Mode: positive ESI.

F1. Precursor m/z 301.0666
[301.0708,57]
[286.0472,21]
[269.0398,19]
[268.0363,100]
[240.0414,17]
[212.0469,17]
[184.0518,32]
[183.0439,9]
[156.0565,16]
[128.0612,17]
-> Ion formula probably C16H13O6+. A better scan would help confirm this. tR 7.0 min.
Assigned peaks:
183.0439 = C12H7O2+
301.0708 = C16H13O6+ (precursor)

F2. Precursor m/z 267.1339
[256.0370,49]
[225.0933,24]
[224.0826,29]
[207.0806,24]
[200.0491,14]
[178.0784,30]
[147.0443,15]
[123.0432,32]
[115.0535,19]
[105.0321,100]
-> Ion formula probably C16H20NaO2+. This ion alone may not settle the call. tR 7.0 min.

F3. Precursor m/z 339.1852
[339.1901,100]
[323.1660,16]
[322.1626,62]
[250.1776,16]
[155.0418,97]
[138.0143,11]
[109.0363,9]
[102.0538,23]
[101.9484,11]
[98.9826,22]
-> Ion C15H28N2NaO5+, likely [M+Na]+ of C15H28N2O5; structure open. tR 7.1 min.
Chance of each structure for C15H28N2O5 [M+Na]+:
3-hydroxyundecanoyl asparagine, CCCCCCCCC(O)CC(=O)NC(CC(N)=O)C(=O)O (in silico) 11%
4-amino-2-(decoxycarbonylamino)-4-oxobutanoic acid, CCCCCCCCCCOC(=O)NC(CC(N)=O)C(=O)O 8%
CCCCCCC(O)CCCC(=O)NC(CC(N)=O)C(=O)O (in silico) 3%
none of these 78%
Assigned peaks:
102.0538 = C4H8NO2+
109.0363 = C3H6N2NaO+
138.0143 = C4H5NNaO3+
155.0418 = C4H8N2NaO3+
322.1626 = C15H25NNaO5+ (loss of NH3)
339.1901 = C15H28N2NaO5+ (precursor)

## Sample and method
Organism or sample type: Photorhabdus or Xenorhabdus
Mass spectrometer: impact
Preparation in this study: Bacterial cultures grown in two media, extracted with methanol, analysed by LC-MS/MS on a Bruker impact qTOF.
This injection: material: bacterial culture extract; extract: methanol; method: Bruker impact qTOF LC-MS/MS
Title: PhotoXeno Thai screen
Repository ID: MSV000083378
